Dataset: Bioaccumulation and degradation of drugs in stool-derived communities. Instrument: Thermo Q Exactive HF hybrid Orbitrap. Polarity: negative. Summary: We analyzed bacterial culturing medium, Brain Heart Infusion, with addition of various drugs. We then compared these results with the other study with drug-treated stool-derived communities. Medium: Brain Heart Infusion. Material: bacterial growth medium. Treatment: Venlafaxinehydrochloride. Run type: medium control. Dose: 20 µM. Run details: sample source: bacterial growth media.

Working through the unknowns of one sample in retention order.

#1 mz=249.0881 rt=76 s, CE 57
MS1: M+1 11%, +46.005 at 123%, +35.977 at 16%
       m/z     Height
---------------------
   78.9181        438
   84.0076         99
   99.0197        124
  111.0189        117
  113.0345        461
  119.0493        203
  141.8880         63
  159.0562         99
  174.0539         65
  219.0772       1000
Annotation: [M-H]- of C12H14N2O4; probably Cyclo-(D-seryl-tyrosyl), O=C1NC(Cc2ccc(O)cc2)C(=O)NC1CO or a near isomer. Likely class: Carboxylic acids and derivatives.
Peaks: 219.0772: C11H11N2O3- (loss of CH2O); 174.0539: C10H8NO2- (loss of C2H5NO2); 159.0562: C9H7N2O- (loss of C3H6O3); 119.0493: C8H7O-; 113.0345: C4H5N2O2-; 111.0189: C4H3N2O2-; 99.0197: C3H3N2O2-; 84.0076: C3H2NO2-
Possible structures for C12H14N2O4 [M-H]- (probability): Cyclo-(D-seryl-tyrosyl), O=C1NC(Cc2ccc(O)cc2)C(=O)NC1CO (75%); other (25%)

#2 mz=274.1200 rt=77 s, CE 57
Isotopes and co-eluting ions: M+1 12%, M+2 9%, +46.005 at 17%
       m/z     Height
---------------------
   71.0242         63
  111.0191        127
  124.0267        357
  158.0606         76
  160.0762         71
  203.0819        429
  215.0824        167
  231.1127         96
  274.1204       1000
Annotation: [M-H]- of C14H17N3O3; probably Cyclo(S-Phe-S-Gln), NC(=O)CCC1NC(=O)C(Cc2ccccc2)NC1=O or a near isomer.
Peaks: 274.1204: precursor; 231.1127: C13H15N2O2- (loss of HNCO); 215.0824: C12H11N2O2- (loss of C2H5NO); 203.0819: C11H11N2O2- (loss of C3H5NO); 160.0762: C10H10NO-; 158.0606: C10H8NO-; 111.0191: C4H3N2O2-; 71.0242: C2H3N2O-
Possible structures for C14H17N3O3 [M-H]- (probability): Cyclo(S-Phe-S-Gln), NC(=O)CCC1NC(=O)C(Cc2ccccc2)NC1=O (71%); other (29%)

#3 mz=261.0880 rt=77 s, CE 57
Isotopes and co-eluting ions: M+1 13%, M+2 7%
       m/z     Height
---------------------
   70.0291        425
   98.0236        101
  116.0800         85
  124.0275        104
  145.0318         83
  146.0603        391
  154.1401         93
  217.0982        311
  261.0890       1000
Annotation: Tentatively O=C(O)CC1NC(=O)C(Cc2ccccc2)NC1=O or a related isomer (C13H14N2O4, [M-H]-). Likely class: Carboxylic acids and derivatives.
Peaks: 261.0890: precursor; 217.0982: C12H13N2O2- (loss of CO2); 146.0603: C9H8NO-; 98.0236: C4H4NO2-; 70.0291: C3H4NO-
Possible structures for C13H14N2O4 [M-H]- (probability): O=C(O)CC1NC(=O)C(Cc2ccccc2)NC1=O (65%); 6-amino-3-benzyl-1,4-oxazocane-2,5,8-trione, NC1CC(=O)OC(=O)C(Cc2ccccc2)NC1=O (5%); other (30%)

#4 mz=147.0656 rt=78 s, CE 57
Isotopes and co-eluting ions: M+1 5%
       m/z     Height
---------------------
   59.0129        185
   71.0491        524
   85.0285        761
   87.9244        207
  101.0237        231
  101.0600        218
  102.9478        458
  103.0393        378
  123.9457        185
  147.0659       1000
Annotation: Best ion formula, uncertain: C6H11O4-.
Peaks: 147.0659: precursor; 103.0393: C4H7O3- (loss of C2H4O); 101.0600: C5H9O2- (loss of CH2O2); 101.0237: C4H5O3- (loss of C2H6O); 85.0285: C4H5O2- (loss of C2H6O2); 71.0491: C4H7O- (loss of C2H4O3); 59.0129: C2H3O2- (loss of C4H8O2)

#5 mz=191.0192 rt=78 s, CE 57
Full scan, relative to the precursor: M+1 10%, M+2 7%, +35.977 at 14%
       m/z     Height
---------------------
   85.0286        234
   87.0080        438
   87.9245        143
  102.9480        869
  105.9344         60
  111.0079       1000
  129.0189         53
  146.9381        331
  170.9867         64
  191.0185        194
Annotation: [M-H]- of C6H8O7, probably Citric acid, O=C(O)CC(O)(CC(=O)O)C(=O)O. Likely class: Carboxylic acids and derivatives.
Peaks: 191.0185: precursor; 129.0189: C5H5O4- (loss of CH2O3); 111.0079: C5H3O3- (loss of CH4O4); 87.0080: C3H3O3-; 85.0286: C4H5O2-
Possible structures for C6H8O7 [M-H]- (probability): Citric acid, O=C(O)CC(O)(CC(=O)O)C(=O)O (87%); other (13%)

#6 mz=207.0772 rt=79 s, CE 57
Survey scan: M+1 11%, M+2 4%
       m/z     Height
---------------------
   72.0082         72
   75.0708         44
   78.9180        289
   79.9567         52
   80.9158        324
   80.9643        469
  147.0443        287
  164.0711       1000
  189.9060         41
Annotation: [M-H]- of C10H12N2O3, probably N-carbamoylphenylalanine, NC(=O)NC(Cc1ccccc1)C(=O)O. Likely class: Carboxylic acids and derivatives.
Peaks: 164.0711: C9H10NO2- (loss of HNCO); 147.0443: C9H7O2- (loss of CH4N2O); 72.0082: C2H2NO2-
Possible structures for C10H12N2O3 [M-H]- (probability): N-carbamoylphenylalanine, NC(=O)NC(Cc1ccccc1)C(=O)O (77%); other (23%)

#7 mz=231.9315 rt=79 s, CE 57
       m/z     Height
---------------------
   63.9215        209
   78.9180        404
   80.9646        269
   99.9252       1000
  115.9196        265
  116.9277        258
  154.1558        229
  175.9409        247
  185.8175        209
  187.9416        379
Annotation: Reads as inorganic or metal-containing ion.

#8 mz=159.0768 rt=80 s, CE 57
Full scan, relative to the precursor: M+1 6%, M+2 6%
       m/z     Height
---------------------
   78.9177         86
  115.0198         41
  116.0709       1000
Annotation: [M-H]- of C6H12N2O3; best candidate, uncertain: N-carbamoyl-valine, CC(C)C(NC(N)=O)C(=O)O.
Peaks: 116.0709: C5H10NO2- (loss of HNCO)
Possible structures for C6H12N2O3 [M-H]- (probability): N-carbamoyl-valine, CC(C)C(NC(N)=O)C(=O)O (62%); other (38%)

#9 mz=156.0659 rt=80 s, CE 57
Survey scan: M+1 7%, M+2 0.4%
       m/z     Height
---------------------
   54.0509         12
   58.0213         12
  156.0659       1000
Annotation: Best ion formula, uncertain: C7H10NO3-. This scan alone may not settle the call.

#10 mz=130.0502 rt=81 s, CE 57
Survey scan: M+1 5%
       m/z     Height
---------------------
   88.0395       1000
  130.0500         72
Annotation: Composition C5H8NO3-; not identified further. This scan alone may not settle the call.
Peaks: 130.0500: precursor; 88.0395: C3H6NO2- (loss of C2H2O)
Possible structures for C5H9NO3 [M-H]- (probability): N-acetylalanine, CC(=O)NC(C)C(=O)O (20%); N-Acetyl-beta-alanine, CC(=O)NCCC(=O)O (7%); other (73%)

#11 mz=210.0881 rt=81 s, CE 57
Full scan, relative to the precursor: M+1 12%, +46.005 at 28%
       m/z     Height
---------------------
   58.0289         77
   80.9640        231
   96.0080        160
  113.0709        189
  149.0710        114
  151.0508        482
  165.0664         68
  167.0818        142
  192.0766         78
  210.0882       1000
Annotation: C9H12N3O3-; most likely C9H13N3O3 as [M-H]-. No structure assigned. Likely class: Carboxylic acids and derivatives.
Peaks: 210.0882: precursor; 192.0766: C9H10N3O2- (loss of H2O); 167.0818: C8H11N2O2- (loss of HNCO); 165.0664: C8H9N2O2- (loss of CH3NO); 151.0508: C7H7N2O2- (loss of C2H5NO); 149.0710: C8H9N2O- (loss of CH3NO2); 113.0709: C5H9N2O- (loss of C4H3NO2); 96.0080: C4H2NO2-; 58.0289: C2H4NO-
Possible structures for C9H13N3O3 [M-H]- (probability): NC(=O)CC1NC(=O)C2CCCN2C1=O (in silico) (12%); other (88%)

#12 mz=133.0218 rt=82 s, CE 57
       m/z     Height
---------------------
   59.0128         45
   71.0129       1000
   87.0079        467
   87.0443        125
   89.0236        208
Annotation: No confident formula. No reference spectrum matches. The spectrum may be mixed.

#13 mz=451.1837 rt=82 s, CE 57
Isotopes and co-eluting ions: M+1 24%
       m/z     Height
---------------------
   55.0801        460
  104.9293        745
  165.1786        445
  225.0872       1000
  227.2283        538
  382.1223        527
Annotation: Composition C20H27N4O8-; not identified further. This ion alone may not settle the call. Much of the strong signal is not assigned to this ion.

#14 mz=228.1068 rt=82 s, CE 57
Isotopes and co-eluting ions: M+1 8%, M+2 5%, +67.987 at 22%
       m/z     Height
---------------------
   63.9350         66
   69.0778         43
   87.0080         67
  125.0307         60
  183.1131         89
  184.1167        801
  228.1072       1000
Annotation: Composition C10H15N2O4-; not identified further. What was isolated is the M+1 isotope of that ion.

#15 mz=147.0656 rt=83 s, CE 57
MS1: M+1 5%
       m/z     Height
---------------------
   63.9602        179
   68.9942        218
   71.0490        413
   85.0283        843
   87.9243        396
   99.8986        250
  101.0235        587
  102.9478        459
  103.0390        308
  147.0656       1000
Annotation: Best ion formula, uncertain: C6H11O4-.
Peaks: 147.0656: precursor; 103.0390: C4H7O3- (loss of C2H4O); 101.0235: C4H5O3- (loss of C2H6O); 85.0283: C4H5O2- (loss of C2H6O2); 71.0490: C4H7O- (loss of C2H4O3)

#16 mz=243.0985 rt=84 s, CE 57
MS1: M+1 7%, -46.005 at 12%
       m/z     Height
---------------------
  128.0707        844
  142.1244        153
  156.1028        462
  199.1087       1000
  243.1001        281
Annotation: Best ion formula, uncertain: C10H15N2O5-. Likely class: Carboxylic acids and derivatives.
Peaks: 199.1087: C9H15N2O3- (loss of CO2); 156.1028: C8H14NO2- (loss of C2HNO3); 128.0707: C6H10NO2-

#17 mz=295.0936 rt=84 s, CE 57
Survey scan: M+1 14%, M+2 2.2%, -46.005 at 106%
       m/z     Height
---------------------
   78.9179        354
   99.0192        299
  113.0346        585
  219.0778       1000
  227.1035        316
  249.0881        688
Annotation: Best ion formula, uncertain: C13H15N2O6-.
Peaks: 249.0881: C12H13N2O4- (loss of CH2O2); 219.0778: C11H11N2O3- (loss of C2H4O3); 113.0346: C4H5N2O2-; 99.0192: C3H3N2O2-

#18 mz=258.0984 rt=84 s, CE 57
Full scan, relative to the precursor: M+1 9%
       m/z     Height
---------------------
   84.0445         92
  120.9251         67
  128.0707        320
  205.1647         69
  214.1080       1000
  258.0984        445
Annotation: Best ion formula, uncertain: C11H16NO6-.
Peaks: 258.0984: precursor; 214.1080: C10H16NO4- (loss of CO2); 128.0707: C6H10NO2-; 84.0445: C4H6NO-
Possible structures for C11H17NO6 [M-H]- (probability): 2-(oxane-2-carbonylamino)pentanedioic acid, O=C(O)CCC(NC(=O)C1CCCCO1)C(=O)O (5%); O=C(O)CCC(C(=O)O)N1CCCCC1C(=O)O (in silico) (4%); 2-[(2-methyloxolane-2-carbonyl)amino]pentanedioic acid, CC1(C(=O)NC(CCC(=O)O)C(=O)O)CCCO1 (4%); other (87%)

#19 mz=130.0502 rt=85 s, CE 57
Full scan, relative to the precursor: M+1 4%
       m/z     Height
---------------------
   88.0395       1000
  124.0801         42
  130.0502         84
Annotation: C5H8NO3-; most likely C5H9NO3 as [M-H]-. No structure assigned.
Peaks: 130.0502: precursor; 88.0395: C3H6NO2- (loss of C2H2O)
Possible structures for C5H9NO3 [M-H]- (probability): N-acetylalanine, CC(=O)NC(C)C(=O)O (41%); 2-(1-hydroxyethenylamino)propanoic acid, C=C(O)NC(C)C(=O)O (26%); N-Acetyl-beta-alanine, CC(=O)NCCC(=O)O (9%); other (24%)

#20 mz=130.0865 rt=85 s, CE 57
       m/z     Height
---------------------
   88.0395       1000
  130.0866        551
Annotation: C6H12NO2-; most likely C6H13NO2 as [M-H]-. No structure assigned. This scan alone may not settle the call. The spectrum may be mixed.
Peaks: 130.0866: precursor; 88.0395: C3H6NO2- (loss of C3H6)

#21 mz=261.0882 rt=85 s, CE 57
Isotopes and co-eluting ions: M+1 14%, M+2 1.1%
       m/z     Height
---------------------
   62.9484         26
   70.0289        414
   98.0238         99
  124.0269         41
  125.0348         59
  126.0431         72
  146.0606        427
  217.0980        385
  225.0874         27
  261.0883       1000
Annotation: Tentatively O=C(O)CC1NC(=O)C(Cc2ccccc2)NC1=O or a related isomer (C13H14N2O4, [M-H]-).
Peaks: 261.0883: precursor; 217.0980: C12H13N2O2- (loss of CO2); 146.0606: C9H8NO-; 125.0348: C5H5N2O2-; 98.0238: C4H4NO2-; 70.0289: C3H4NO-
Possible structures for C13H14N2O4 [M-H]- (probability): O=C(O)CC1NC(=O)C(Cc2ccccc2)NC1=O (67%); 6-amino-3-benzyl-1,4-oxazocane-2,5,8-trione, NC1CC(=O)OC(=O)C(Cc2ccccc2)NC1=O (5%); other (28%)

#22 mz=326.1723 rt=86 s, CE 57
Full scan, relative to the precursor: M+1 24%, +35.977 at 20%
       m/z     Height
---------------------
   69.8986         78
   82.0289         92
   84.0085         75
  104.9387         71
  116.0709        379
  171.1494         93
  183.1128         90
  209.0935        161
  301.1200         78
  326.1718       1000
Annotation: C15H24N3O5-; most likely C15H25N3O5 as [M-H]-. No structure assigned. This scan alone may not settle the call.
Peaks: 326.1718: precursor; 209.0935: C10H13N2O3-; 183.1128: C9H15N2O2-; 171.1494: C9H19N2O-; 116.0709: C5H10NO2-; 84.0085: C3H2NO2-; 82.0289: C4H4NO-
Possible structures for C15H25N3O5 [M-H]- (probability): CC(C)C(NC(=O)C(NC(=O)C1CCC(=O)N1)C(C)C)C(=O)O (in silico) (17%); other (83%)

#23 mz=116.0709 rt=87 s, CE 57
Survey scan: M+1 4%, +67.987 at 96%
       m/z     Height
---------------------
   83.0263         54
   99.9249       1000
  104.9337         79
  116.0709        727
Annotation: Best ion formula, uncertain: C5H10NO2-.

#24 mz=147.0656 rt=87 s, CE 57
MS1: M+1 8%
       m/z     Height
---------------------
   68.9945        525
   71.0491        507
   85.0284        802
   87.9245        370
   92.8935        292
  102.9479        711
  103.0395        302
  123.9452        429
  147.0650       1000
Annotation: Composition C6H11O4-; not identified further. This scan alone may not settle the call.

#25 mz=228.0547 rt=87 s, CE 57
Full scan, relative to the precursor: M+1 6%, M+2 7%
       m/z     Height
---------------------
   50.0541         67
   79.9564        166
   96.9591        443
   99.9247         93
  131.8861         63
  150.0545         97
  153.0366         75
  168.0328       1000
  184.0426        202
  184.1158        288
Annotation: C6H14NO6S-; most likely C4H11NO4S as [M+CH3COO]-. No structure assigned. Likely class: Organic sulfuric acids and derivatives.
Peaks: 168.0328: C4H10NO4S- (loss of C2H4O2); 96.9591: HO4S-
Possible structures for C4H11NO4S [M+CH3COO]- (probability): [2-(dimethylamino)ethoxy]sulfonic acid, CN(C)CCOS(=O)(=O)O (10%); (2-amino-2-methylpropyl) hydrogen sulfate, CC(C)(N)COS(=O)(=O)O (4%); 2-(ethylamino)ethyl hydrogen sulfate, CCNCCOS(=O)(=O)O (3%); other (83%)

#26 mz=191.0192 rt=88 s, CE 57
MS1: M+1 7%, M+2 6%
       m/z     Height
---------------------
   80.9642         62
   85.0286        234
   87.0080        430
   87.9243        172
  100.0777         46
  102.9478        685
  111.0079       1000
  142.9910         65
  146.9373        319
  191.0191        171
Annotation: [M-H]- of C6H8O7, probably Citric acid, O=C(O)CC(O)(CC(=O)O)C(=O)O.
Peaks: 191.0191: precursor; 111.0079: C5H3O3- (loss of CH4O4); 87.0080: C3H3O3-; 85.0286: C4H5O2-
Possible structures for C6H8O7 [M-H]- (probability): Citric acid, O=C(O)CC(O)(CC(=O)O)C(=O)O (87%); other (13%)

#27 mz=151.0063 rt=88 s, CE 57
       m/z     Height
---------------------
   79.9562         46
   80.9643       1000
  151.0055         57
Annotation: [M-H]- of C4H8O4S, probably 3-oxobutane-1-sulfonic acid, CC(=O)CCS(=O)(=O)O.
Peaks: 151.0055: precursor; 80.9643: HO3S- (loss of C4H6O)
Possible structures for C4H8O4S [M-H]- (probability): 3-oxobutane-1-sulfonic acid, CC(=O)CCS(=O)(=O)O (71%); other (29%)

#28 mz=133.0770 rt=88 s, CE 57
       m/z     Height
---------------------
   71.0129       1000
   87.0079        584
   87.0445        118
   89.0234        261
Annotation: No confident formula. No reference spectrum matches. The spectrum may be mixed.

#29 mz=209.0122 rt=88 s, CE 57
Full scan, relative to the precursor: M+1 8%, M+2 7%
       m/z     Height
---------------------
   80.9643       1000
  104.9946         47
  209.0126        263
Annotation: Best ion formula, uncertain: C6H9O6S-.
Peaks: 209.0126: precursor; 80.9643: HO3S-

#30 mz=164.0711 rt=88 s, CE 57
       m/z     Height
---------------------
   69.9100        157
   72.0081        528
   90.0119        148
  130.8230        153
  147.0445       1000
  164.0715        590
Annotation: Tentatively Phenylalanine, NC(Cc1ccccc1)C(=O)O or a related isomer (C9H11NO2, [M-H]-).
Peaks: 164.0715: precursor; 147.0445: C9H7O2- (loss of NH3); 72.0081: C2H2NO2- (loss of C7H8)
Possible structures for C9H11NO2 [M-H]- (probability): Phenylalanine, NC(Cc1ccccc1)C(=O)O (48%); other (52%)
